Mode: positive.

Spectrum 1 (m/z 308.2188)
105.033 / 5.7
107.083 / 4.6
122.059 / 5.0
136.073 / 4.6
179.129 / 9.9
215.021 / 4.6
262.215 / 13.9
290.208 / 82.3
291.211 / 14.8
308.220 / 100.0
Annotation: Ion formula C18H30NO3+; adduct and structure open. This scan alone may not settle the call. tR 254 s.

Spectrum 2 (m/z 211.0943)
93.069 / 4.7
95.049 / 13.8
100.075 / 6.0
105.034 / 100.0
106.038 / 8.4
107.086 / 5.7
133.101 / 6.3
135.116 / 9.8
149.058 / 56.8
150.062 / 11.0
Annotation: [M+H]+ of C11H14O4, probably 2-(2-Hydroxyethoxy)ethyl benzoate, O=C(OCCOCCO)c1ccccc1. Class: Benzene and substituted derivatives. (p = 0.74). tR 262 s.
Assigned peaks: 93.069: C7H9+; 95.049: C6H7O+; 105.034: C7H5O+ benzoyl; 107.086: C8H11+; 133.101: C10H13+ loss of CH2O4
Chance of each structure for C11H14O4 [M+H]+: 2-(2-Hydroxyethoxy)ethyl benzoate, O=C(OCCOCCO)c1ccccc1: 0.74; something else: 0.26

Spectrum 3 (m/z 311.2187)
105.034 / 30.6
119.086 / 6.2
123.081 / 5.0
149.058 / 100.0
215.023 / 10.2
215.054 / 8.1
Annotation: Likely formula C18H30O4 ([M+H]+, ion C18H31O4+). (p = 0.76). tR 264 s.
Assigned peaks: 105.034: C7H5O+; 119.086: C9H11+; 123.081: C8H11O+; 149.058: C9H9O2+

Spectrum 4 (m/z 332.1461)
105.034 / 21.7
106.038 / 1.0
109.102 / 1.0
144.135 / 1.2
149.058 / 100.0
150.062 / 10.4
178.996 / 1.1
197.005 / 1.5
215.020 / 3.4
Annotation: Ion formula C18H22NO5+; adduct and structure open. This scan alone may not settle the call. Much of the strong signal is not assigned to this ion. tR 265 s.

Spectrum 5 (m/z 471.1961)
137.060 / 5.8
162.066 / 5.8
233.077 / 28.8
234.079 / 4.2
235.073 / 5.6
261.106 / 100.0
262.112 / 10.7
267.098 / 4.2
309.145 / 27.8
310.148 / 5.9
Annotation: Likely formula C24H32O8 ([M+Na]+, ion C24H32NaO8+). Much of the strong signal is not assigned to this ion. tR 267 s.

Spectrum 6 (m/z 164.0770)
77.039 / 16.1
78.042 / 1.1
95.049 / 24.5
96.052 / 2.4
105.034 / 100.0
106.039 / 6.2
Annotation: Ion formula C10H11O2+; adduct and structure open. What was isolated is the M+1 isotope of that ion. (p = 0.92). tR 271 s.

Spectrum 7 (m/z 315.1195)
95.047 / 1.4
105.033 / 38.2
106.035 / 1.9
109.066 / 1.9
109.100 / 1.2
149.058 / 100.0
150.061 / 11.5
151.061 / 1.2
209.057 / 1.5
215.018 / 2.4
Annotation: [M+H]+ of C18H18O5, probably Diethylene glycol dibenzoate, O=C(OCCOCCOC(=O)c1ccccc1)c1ccccc1. This scan alone may not settle the call. (p = 0.78). tR 279 s.
Assigned peaks: 105.033: C7H5O+ benzoyl; 149.058: C9H9O2+ (piece *CCOC(=O)c1ccccc1)
Chance of each structure for C18H18O5 [M+H]+: Diethylene glycol dibenzoate, O=C(OCCOCCOC(=O)c1ccccc1)c1ccccc1: 0.78; something else: 0.22

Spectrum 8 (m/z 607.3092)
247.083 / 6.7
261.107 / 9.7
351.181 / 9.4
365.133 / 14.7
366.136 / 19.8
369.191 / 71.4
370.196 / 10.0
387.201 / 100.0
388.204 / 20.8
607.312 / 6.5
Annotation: Tentative composition C33H43N4O7+. This scan alone may not settle the call. (p = 0.50). tR 281 s.
Assigned peaks: 261.107: C10H17N2O6+; 365.133: C17H21N2O7+; 366.136: C21H20NO5+; 607.312: precursor

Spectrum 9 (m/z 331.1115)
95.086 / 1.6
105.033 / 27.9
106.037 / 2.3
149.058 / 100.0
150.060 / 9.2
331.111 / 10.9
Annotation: Likely formula C16H20O6 ([M+Na]+, ion C16H20NaO6+). (p = 0.84). tR 286 s.
Assigned peaks: 105.033: C7H5O+
Chance of each structure for C16H20O6 [M+Na]+: 2-[2-(2-prop-2-enoyloxyethoxy)ethoxy]ethyl benzoate, C=CC(=O)OCCOCCOCCOC(=O)c1ccccc1: 0.09; CCOC(=O)CC1(C2(c3ccccc3)OCCO2)OCCO1: 0.08; something else: 0.83

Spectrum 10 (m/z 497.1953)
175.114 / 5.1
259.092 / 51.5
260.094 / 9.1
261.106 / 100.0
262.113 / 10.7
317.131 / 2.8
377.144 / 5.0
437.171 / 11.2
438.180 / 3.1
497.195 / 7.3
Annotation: Ion formula C22H34NaO11+; adduct and structure open. This scan alone may not settle the call. Much of the strong signal is not assigned to this ion. tR 287 s.

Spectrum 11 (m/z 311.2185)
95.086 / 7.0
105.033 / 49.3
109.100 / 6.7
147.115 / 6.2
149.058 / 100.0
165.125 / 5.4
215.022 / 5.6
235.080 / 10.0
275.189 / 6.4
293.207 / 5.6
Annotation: Likely formula C18H30O4 ([M+H]+, ion C18H31O4+). (p = 0.76). tR 296 s.
Assigned peaks: 95.086: C7H11+; 105.033: C7H5O+; 109.100: C8H13+; 149.058: C9H9O2+

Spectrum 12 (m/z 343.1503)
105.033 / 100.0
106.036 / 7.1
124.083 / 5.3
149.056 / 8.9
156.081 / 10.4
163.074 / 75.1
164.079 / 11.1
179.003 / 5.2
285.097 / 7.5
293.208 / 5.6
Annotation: [M+H]+ of C20H22O5; a weak lead is Di(propylene glycol) dibenzoate, CC(COCC(C)OC(=O)c1ccccc1)OC(=O)c1ccccc1 or something close to it. This scan alone may not settle the call. (p = 0.58). tR 297 s.
Assigned peaks: 105.033: C7H5O+; 163.074: C10H11O2+
Chance of each structure for C20H22O5 [M+H]+: Di(propylene glycol) dibenzoate, CC(COCC(C)OC(=O)c1ccccc1)OC(=O)c1ccccc1: 0.35; 2-(2-benzoyloxypropoxy)propyl benzoate, CC(COC(=O)c1ccccc1)OCC(C)OC(=O)c1ccccc1: 0.21; 3-(3-benzoyloxypropoxy)propyl benzoate, O=C(OCCCOCCCOC(=O)c1ccccc1)c1ccccc1: 0.08; 3-(2-benzoyloxypropoxy)propyl benzoate, CC(COCCCOC(=O)c1ccccc1)OC(=O)c1ccccc1: 0.03; something else: 0.33

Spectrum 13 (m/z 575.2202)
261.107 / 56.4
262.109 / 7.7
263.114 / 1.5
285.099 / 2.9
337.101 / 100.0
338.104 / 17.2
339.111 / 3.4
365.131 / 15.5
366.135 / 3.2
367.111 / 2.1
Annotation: Tentative composition C31H36NaO9+. Much of the strong signal is not assigned to this ion. tR 299 s.

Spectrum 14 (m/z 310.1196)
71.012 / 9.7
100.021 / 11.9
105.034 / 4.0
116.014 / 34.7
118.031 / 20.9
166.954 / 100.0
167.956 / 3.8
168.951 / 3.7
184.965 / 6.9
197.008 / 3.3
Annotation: Tentative composition C12H25NO4PS+. tR 301 s.

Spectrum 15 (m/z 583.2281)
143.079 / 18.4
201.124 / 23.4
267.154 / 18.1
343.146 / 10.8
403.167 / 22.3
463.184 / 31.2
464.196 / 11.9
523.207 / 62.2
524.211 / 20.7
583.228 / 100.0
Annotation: Mass differences fit C2H4O2 to 523.207, C6H12O6 to 403.167. Formula: undetermined. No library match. tR 303 s.

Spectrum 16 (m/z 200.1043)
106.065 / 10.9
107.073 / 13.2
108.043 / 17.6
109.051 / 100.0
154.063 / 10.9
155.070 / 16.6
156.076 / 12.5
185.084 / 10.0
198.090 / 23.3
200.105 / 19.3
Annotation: Likely formula C13H13NO ([M+H]+, ion C13H14NO+). Class: Benzene and substituted derivatives. (p = 0.99). tR 306 s.
Assigned peaks: 106.065: C7H8N+ loss of C6H6O; 108.043: C6H6NO+ loss of C7H8
Chance of each structure for C13H13NO [M+H]+: 4-(2-methylanilino)phenol, Cc1ccccc1Nc1ccc(O)cc1: 0.21; something else: 0.79

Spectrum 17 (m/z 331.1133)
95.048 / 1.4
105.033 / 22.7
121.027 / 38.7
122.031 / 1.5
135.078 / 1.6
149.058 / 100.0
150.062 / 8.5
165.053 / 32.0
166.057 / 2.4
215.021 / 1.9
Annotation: Likely formula C18H18O6 ([M+H]+, ion C18H19O6+). Much of the strong signal is not assigned to this ion. tR 309 s.

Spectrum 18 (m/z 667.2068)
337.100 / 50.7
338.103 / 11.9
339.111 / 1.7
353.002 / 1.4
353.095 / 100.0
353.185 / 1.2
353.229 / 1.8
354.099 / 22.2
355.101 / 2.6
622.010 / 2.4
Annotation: Candidate ion formulas, none certain: C27H39O19+, score 0.33. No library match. tR 310 s.

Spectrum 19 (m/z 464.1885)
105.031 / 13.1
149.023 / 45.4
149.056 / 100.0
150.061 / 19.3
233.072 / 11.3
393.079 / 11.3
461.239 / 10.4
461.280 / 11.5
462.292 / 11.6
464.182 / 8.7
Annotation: Tentative composition C23H30NO9+. This scan alone may not settle the call. Much of the strong signal is not assigned to this ion. tR 311 s.

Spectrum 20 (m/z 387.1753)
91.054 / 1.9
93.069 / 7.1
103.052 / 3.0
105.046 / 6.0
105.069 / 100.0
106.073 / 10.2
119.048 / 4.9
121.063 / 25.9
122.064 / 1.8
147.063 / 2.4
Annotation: Likely formula C21H26N2O3S ([M+H]+, ion C21H27N2O3S+). This scan alone may not settle the call. (p = 0.73). tR 317 s.
Assigned peaks: 93.069: C7H9+; 105.046: C6H5N2+; 105.069: C8H9+; 119.048: C8H7O+; 121.063: C8H9O+

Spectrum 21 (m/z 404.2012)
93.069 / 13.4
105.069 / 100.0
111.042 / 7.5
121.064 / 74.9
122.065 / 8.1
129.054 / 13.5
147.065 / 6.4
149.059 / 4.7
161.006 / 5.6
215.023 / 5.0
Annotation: Candidate ion formulas, none certain: C21H30N3O3S+, score 0.28. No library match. tR 319 s.

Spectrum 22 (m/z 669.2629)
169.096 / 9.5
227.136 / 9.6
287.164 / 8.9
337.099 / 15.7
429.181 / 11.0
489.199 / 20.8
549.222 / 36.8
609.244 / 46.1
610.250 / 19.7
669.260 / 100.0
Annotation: Mass differences fit C2H4O2 to 609.244, C6H12O6 to 489.199. Formula: undetermined. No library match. tR 323 s.

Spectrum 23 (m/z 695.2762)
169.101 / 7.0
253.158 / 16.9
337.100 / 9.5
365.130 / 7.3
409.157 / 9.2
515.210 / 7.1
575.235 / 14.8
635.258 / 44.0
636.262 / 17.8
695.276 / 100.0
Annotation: Mass differences fit C2H4O2 to 635.258, C6H12O6 to 515.210. Formula: undetermined. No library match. tR 329 s.

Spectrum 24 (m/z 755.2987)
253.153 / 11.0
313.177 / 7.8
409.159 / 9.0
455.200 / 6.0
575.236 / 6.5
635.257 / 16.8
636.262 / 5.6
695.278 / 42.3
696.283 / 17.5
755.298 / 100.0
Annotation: Mass differences fit C2H4O2 to 695.278, C6H12O6 to 575.236. Formula: undetermined. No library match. tR 330 s.

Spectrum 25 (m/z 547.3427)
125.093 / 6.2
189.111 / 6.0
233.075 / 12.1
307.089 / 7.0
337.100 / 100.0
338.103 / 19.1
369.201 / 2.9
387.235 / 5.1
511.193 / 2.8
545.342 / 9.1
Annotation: Tentative composition C28H51O10+. This scan alone may not settle the call. Much of the strong signal is not assigned to this ion. tR 337 s.

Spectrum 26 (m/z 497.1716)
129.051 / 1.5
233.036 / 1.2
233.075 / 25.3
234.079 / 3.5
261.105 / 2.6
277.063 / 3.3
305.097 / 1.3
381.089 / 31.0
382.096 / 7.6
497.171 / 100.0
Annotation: Tentative composition C23H29O12+. The call may need more than this one scan. tR 340 s.

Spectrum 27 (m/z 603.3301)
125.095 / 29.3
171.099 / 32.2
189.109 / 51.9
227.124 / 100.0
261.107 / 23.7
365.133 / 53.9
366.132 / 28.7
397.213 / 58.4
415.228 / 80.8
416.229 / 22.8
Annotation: Tentative composition C30H49O12+. What was isolated is the M+2 isotope of that ion. tR 349 s.

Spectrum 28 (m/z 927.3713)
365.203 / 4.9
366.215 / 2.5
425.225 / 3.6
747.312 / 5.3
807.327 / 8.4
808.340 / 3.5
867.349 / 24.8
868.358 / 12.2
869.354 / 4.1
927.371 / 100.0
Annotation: Mass differences fit C2H4O2 to 867.349, C6H12O6 to 747.312. Formula: undetermined. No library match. tR 352 s.

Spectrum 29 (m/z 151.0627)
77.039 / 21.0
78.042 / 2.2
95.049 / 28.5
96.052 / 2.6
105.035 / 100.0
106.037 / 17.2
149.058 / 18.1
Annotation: Ion formula C6H7N4O+; adduct and structure open. This scan alone may not settle the call. Much of the strong signal is not assigned to this ion. tR 360 s.

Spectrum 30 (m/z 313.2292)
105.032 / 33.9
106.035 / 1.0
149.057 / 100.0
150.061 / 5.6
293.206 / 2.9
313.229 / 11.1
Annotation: Tentative composition C18H31O4+. What was isolated is the M+2 isotope of that ion. tR 376 s.

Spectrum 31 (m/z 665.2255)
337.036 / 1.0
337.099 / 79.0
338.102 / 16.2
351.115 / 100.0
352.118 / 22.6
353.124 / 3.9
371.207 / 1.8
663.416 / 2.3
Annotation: Candidate ion formulas, none certain: C28H41O18+, score 0.12; C35H37O13+, score 0.10. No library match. tR 381 s.

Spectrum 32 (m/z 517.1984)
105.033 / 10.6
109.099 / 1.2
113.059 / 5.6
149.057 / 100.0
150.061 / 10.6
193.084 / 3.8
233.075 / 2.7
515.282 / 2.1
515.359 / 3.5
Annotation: Candidate ion formulas, none certain: C25H35NaO8P+, score 0.10. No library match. tR 386 s.

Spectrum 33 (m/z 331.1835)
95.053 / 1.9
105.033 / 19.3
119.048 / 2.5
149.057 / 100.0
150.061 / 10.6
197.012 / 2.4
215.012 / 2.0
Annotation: Tentatively 2-(2-heptoxyethoxy)ethyl benzoate, CCCCCCCOCCOCCOC(=O)c1ccccc1 (C18H28O4, [M+Na]+). (p = 0.58). tR 389 s.
Assigned peaks: 149.057: C7H10NaO2+
Chance of each structure for C18H28O4 [M+Na]+: 2-(2-heptoxyethoxy)ethyl benzoate, CCCCCCCOCCOCCOC(=O)c1ccccc1: 0.58; something else: 0.42

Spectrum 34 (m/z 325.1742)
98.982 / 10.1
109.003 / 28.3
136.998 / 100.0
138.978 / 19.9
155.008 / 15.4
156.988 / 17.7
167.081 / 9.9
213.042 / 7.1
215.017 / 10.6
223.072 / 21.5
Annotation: Tentative composition C14H30O6P+. This scan alone may not settle the call. Much of the strong signal is not assigned to this ion. tR 392 s.

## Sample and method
Organism or sample type: Homo sapiens
Mass spectrometer: maXis
Preparation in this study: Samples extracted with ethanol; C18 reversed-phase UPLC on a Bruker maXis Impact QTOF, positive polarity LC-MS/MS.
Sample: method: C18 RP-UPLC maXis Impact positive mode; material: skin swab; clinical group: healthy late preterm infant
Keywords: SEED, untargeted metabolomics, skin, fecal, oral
